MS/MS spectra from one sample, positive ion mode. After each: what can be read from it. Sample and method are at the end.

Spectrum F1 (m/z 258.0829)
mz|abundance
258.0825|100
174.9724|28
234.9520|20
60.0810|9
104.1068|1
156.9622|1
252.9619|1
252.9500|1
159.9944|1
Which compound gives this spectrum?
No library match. Formula: undetermined. Fragments with one fitting formula: 104.1068 C5H14NO+. tR 49 s.

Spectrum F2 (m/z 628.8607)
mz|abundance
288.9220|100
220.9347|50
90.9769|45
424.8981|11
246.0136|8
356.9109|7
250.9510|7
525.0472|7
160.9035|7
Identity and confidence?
Likely inorganic or metal-containing ion. tR 47 s.

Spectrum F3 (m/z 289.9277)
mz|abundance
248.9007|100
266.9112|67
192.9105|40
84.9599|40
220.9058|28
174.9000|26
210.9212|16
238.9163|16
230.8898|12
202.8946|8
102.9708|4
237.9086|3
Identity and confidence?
Likely inorganic or metal-containing ion. tR 44 s.

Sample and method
Source given for the study: Cyanobacteria
Mass spectrometer: Q Exactive
Study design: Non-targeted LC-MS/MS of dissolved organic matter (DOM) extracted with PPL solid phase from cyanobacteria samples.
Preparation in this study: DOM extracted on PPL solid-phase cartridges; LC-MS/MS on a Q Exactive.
Material: dissolved organic matter PPL extract
Extract: PPL solid phase extraction
Data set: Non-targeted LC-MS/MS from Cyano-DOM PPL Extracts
